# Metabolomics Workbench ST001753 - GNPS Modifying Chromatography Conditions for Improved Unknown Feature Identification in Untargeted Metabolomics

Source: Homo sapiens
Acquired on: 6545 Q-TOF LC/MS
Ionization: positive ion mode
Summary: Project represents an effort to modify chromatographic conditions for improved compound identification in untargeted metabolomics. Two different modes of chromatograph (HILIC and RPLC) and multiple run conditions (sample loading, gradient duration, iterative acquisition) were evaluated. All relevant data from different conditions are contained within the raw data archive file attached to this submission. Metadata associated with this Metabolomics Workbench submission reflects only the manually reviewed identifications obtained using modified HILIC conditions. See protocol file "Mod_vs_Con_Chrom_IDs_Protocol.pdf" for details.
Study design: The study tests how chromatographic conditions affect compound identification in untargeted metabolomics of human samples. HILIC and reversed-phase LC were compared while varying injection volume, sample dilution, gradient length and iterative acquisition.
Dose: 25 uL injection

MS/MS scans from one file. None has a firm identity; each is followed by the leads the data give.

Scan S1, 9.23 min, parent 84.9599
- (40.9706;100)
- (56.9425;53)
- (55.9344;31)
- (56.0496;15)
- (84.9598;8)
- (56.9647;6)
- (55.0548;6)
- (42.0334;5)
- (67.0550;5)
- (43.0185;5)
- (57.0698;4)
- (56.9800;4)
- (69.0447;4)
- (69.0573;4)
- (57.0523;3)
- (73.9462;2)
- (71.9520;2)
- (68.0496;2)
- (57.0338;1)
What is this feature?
Likely inorganic or metal-containing ion. Confidence 0.80.

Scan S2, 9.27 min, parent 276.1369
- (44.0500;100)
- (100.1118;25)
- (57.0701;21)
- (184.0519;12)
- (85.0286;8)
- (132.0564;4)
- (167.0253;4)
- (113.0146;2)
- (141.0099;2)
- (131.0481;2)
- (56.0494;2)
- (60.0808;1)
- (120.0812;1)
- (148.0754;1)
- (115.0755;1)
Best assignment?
By mass alone: 100.1118 C6H14N+, 85.0286 C4H5O2+, 57.0701 C4H9+, 44.0500 C2H6N+. Formula candidates: C12H23NO4P+ (score 0.13, explains 83%). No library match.

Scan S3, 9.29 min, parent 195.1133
- (70.0656;100) (C4H8N+)
- (98.0602;48) (C5H8NO+ (C5H7NO lost))
- (195.1126;32) (C10H15N2O2+ precursor)
Annotation?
Tentatively O=C1C2CCCN2C(=O)C2CCCN12 or a related isomer (C10H14N2O2, [M+H]+). Confidence 0.68.
Possible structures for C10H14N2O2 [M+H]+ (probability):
O=C1C2CCCN2C(=O)C2CCCN12 68%
none of these 32%

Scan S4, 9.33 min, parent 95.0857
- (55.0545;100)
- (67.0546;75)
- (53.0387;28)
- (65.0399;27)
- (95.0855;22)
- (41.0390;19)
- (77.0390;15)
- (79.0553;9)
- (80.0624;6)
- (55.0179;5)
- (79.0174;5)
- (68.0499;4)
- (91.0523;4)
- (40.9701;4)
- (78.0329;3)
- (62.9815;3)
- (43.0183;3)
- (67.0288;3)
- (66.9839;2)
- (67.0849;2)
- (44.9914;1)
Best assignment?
Neutral losses: C2H4 to 67.0546, C3H6 to 53.0387. Formula candidates: C7H11+ (score 0.82, explains 48%). Under C7H11+: peaks explained: 67.0546 C5H7+, 55.0545 C4H7+, 53.0387 C4H5+, 41.0390 C3H5+. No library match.

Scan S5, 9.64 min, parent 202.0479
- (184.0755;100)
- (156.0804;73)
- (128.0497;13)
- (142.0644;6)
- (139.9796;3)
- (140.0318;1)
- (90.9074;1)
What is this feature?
By mass alone: 142.0644 C10H8N+. No confident formula. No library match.

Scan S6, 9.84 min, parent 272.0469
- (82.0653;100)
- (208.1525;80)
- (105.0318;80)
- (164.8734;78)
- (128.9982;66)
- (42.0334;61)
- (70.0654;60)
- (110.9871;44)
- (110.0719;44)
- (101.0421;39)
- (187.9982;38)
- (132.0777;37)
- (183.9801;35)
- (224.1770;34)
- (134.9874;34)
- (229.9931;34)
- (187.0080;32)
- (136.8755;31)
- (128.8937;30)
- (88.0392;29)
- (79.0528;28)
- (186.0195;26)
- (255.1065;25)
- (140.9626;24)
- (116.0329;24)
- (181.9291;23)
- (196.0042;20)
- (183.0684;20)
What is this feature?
Ion formula C11H11N3NaO2S+; adduct and structure open. This ion alone may not settle the call.

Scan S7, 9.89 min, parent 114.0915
- (114.0911;100) (C6H12NO+ precursor)
- (86.0601;90) (C4H8NO+ (C2H4 lost))
- (44.0134;58) (CH2NO+ (C5H10 lost))
- (72.9370;45)
- (69.0702;28) (C5H9+ (CH3NO lost))
- (43.0546;28) (C3H7+ (C3H5NO lost))
- (69.0339;22) (C4H5O+ (C2H7N lost))
- (41.0390;21) (C3H5+ (C3H7NO lost))
- (55.0548;18) (C4H7+ (C2H5NO lost))
- (67.9808;14)
- (79.0539;14) (C6H7+ (H2O + NH3 lost))
- (69.9965;14)
- (68.0500;10) (C4H6N+ (C2H6O lost))
- (44.0502;10) (C2H6N+ (C4H6O lost))
- (55.0181;7) (C3H3O+ (C3H9N lost))
- (96.0809;7) (C6H10N+ (H2O lost))
- (56.9651;6)
- (42.0339;5) (C2H4N+ (C4H8O lost))
- (70.0656;5) (C4H8N+ pyrrolinium (proline/pyrrolidine immonium))
- (86.0946;4)
- (58.0299;4)
- (97.0648;4)
- (55.9346;3)
- (112.0743;3)
- (84.9601;2)
- (55.9810;2)
- (53.9380;2)
- (58.0657;2)
Which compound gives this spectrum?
[M+H]+ of C6H11NO, probably 1-Ethyl-2-pyrrolidinone, CCN1CCCC1=O. Confidence 0.86.
Possible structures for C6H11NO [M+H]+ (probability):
1-Ethyl-2-pyrrolidinone, CCN1CCCC1=O 86%
none of these 14%

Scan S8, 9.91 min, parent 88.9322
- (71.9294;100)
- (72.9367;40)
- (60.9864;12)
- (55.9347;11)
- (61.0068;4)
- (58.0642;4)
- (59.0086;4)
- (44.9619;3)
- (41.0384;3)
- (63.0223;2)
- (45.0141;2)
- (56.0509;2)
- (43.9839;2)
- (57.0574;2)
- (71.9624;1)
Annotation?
Likely inorganic or metal-containing ion. Confidence 0.80.

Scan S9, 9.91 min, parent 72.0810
- (57.0578;100)
- (55.0545;61) (C4H7+ (NH3 lost))
- (56.0501;41) (C3H6N+ (CH4 lost))
- (42.0343;38) (C2H4N+ (C2H6 lost))
- (72.0813;11) (C4H10N+ precursor)
- (44.0502;6) (C2H6N+ (C2H4 lost))
- (53.0395;4)
- (55.9571;3)
- (56.9656;2)
- (55.9344;2)
- (41.0391;2)
- (41.0263;1)
- (43.0421;1)
Which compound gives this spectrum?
C4H10N+; most likely C4H9N as [M+H]+. No structure assigned. Confidence 0.97.

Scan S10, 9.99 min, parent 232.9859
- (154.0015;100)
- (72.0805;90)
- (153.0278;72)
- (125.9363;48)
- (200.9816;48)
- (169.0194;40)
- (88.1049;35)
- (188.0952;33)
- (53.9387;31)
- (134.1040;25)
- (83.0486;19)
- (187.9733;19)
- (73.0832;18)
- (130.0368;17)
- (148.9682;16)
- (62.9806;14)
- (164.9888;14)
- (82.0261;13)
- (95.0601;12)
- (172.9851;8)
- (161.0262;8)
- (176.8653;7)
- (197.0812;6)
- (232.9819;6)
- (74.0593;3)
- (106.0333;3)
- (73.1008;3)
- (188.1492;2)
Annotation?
Neutral losses: SO3 to 153.0278. No confident formula. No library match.

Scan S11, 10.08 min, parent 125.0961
- (43.0184;100) (C2H3O+ (C6H10 lost))
- (55.0544;41) (C4H7+ (C4H6O lost))
- (43.0546;37) (C3H7+ (C5H6O lost))
- (41.0388;28) (C3H5+ (C5H8O lost))
- (91.0528;17)
- (45.0338;14) (C2H5O+ (C6H8 lost))
- (81.0701;11) (C6H9+ (C2H4O lost))
- (69.0326;9) (C4H5O+ (C4H8 lost))
- (53.0388;9) (C4H5+ (C4H8O lost))
- (55.0175;9) (C3H3O+ (C5H10 lost))
- (83.0480;6)
- (98.9804;6)
- (40.9699;6)
- (107.0850;5) (C8H11+ (H2O lost))
- (54.9859;4)
- (84.0439;4)
- (82.0522;4)
- (42.0329;3)
- (68.9815;3)
- (77.0387;3)
- (65.0388;2)
- (80.9990;2)
- (80.9397;2)
- (79.0548;2)
- (70.0642;2)
- (81.0335;1)
- (97.0741;1)
- (62.9816;1)
Identity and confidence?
C8H13O+; most likely C8H12O as [M+H]+. No structure assigned. Confidence 0.78.
Possible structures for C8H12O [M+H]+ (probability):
6-Methyl-3,5-heptadien-2-one, CC(=O)C=CC=C(C)C 24%
3-methylhepta-3,5-dien-2-one, CC=CC=C(C)C(C)=O 12%
1-(4-methylcyclopenten-1-yl)ethanone, CC(=O)C1=CCC(C)C1 9%
4-methylhepta-3,5-dien-2-one, CC=CC(C)=CC(C)=O 9%
5-methylhepta-3,5-dien-2-one, CC=C(C)C=CC(C)=O 5%
none of these 41%

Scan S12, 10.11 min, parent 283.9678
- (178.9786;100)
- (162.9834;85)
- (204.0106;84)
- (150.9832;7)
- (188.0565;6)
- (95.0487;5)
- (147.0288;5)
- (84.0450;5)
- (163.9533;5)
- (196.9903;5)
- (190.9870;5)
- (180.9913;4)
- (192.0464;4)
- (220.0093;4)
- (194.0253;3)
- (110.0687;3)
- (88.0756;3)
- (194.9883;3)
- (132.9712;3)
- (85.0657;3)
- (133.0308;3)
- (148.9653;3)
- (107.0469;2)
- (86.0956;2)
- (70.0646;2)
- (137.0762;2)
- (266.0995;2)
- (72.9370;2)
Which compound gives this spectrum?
Likely iron adduct ion: FeC9H10NO4S+. Confidence 0.55.

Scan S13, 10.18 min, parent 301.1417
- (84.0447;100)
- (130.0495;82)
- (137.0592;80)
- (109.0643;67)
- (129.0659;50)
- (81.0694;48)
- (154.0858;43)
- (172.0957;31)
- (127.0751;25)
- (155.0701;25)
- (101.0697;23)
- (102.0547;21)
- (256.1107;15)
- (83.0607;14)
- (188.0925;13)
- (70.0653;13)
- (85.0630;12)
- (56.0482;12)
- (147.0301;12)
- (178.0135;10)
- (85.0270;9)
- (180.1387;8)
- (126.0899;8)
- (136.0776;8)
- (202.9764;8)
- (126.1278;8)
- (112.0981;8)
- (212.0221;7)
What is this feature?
By mass alone: 155.0701 C8H11O3+, 154.0858 C8H12NO2+, 129.0659 C5H9N2O2+, 127.0751 C7H11O2+, 126.1278 C8H16N+, 109.0643 C7H9O+, 102.0547 C4H8NO2+, 84.0447 C4H6NO+, 83.0607 C4H7N2+, 81.0694 C6H9+, 70.0653 C4H8N+. Often a marker: 84.0447 (glutamate or glutamine fragment); isomers are possible. No confident formula. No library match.

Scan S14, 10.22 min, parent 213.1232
- (149.1075;100) (C9H13N2+ (CH2O2 + H2O lost))
- (123.0918;99) (C7H11N2+ (C3H6O3 lost))
- (135.0907;97) (C8H11N2+ (C2H6O3 lost))
- (177.0999;65)
- (61.0280;41) (C2H5O2+)
- (147.0886;37)
- (121.0755;36) (C7H9N2+ (C3H8O3 lost))
- (70.0650;33) (C4H8N+)
- (213.1208;30) (C10H17N2O3+ precursor)
- (112.0397;21) (C5H6NO2+)
- (122.0828;21) (C7H10N2+•)
- (134.0022;21)
- (159.0919;18) (C10H11N2+ (3 H2O lost))
- (195.1076;17)
- (43.0537;17) (C3H7+)
- (56.9424;16)
- (51.9400;13)
- (165.1006;13)
- (120.0695;12)
- (94.0637;12)
- (108.0686;11) (C6H8N2+•)
- (162.0786;11) (C9H10N2O+•)
- (134.0828;10) (C8H10N2+•)
- (151.0870;10) (C8H11N2O+ (C2H6O2 lost))
- (79.0537;10) (C6H7+)
- (176.0852;9)
- (67.9349;8)
- (181.0090;7)
Best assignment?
Ion formula probably C10H17N2O3+. The call may need more than this one scan. Confidence 0.54.

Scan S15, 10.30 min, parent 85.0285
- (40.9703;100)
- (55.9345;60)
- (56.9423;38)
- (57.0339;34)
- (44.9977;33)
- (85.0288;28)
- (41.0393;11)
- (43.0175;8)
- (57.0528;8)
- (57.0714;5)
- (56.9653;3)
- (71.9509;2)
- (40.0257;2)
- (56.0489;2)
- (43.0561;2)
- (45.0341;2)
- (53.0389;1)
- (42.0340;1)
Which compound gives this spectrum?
Ion formula probably C4H5O2+. The call may need more than this one scan. Some main peaks are unassigned, so the spectrum may be mixed.

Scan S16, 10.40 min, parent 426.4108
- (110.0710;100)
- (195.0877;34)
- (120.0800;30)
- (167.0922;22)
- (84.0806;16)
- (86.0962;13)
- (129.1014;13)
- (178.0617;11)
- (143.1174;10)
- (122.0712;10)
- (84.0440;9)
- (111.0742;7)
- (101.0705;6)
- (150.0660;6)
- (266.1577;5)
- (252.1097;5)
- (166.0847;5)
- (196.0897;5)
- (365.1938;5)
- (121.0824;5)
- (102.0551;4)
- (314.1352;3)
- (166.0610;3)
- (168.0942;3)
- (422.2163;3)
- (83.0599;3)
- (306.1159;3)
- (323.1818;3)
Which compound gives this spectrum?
By mass alone: 167.0922 C7H11N4O+, 143.1174 C7H15N2O+, 122.0712 C6H8N3+, 120.0800 C8H10N+, 110.0710 C5H8N3+, 101.0705 C4H9N2O+, 86.0962 C5H12N+, 84.0806 C5H10N+, 84.0440 C4H6NO+. Often a marker: 120.0800 (phenylalanine immonium), 110.0710 (histidine immonium), 84.0806 (lysine or pipecolate immonium); isomers are possible. No confident formula. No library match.

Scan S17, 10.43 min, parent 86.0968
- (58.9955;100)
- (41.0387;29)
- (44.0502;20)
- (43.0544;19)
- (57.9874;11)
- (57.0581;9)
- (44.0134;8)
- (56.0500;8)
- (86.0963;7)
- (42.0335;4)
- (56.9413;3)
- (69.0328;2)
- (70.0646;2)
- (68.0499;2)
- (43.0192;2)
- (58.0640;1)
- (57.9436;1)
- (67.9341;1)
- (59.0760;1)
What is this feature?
Ion formula probably C5H12N+. The call may need more than this one scan. Some main peaks are unassigned, so the spectrum may be mixed.

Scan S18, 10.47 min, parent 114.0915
- (72.9371;100)
- (114.0907;48) (C6H12NO+ precursor)
- (44.0136;41) (CH2NO+ (C5H10 lost))
- (44.0499;28) (C2H6N+ (C4H6O lost))
- (55.0547;18) (C4H7+ (C2H5NO lost))
- (86.0609;17)
- (69.0697;16) (C5H9+ (CH3NO lost))
- (41.0390;13) (C3H5+ (C3H7NO lost))
- (55.0180;12) (C3H3O+ (C3H9N lost))
- (79.0548;11) (C6H7+ (H2O + NH3 lost))
- (55.9350;10)
- (43.0548;10) (C3H7+ (C3H5NO lost))
- (69.0337;8) (C4H5O+ (C2H7N lost))
- (42.0331;5) (C2H4N+ (C4H8O lost))
- (67.9355;4)
- (77.0377;4)
- (96.0806;4) (C6H10N+ (H2O lost))
- (112.0769;4)
- (56.0498;4)
- (53.0394;3)
- (71.0853;3)
- (49.9465;3)
- (67.0537;3)
- (40.0625;3)
- (43.0179;3)
- (68.0509;2)
- (84.0794;2)
- (46.0280;2)
What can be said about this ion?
[M+H]+ of C6H11NO: Caprolactam, OC1=NCCCCC1. Likely class: Lactams. Confidence 0.93.
Possible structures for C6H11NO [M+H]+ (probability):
Caprolactam, OC1=NCCCCC1 93%
none of these 7%

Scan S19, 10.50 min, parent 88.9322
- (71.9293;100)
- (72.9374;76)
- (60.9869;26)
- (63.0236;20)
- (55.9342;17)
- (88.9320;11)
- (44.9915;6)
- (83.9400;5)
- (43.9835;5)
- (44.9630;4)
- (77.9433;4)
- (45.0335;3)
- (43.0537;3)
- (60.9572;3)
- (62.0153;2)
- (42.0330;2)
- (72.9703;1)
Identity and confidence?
Likely inorganic or metal-containing ion. Confidence 0.80.
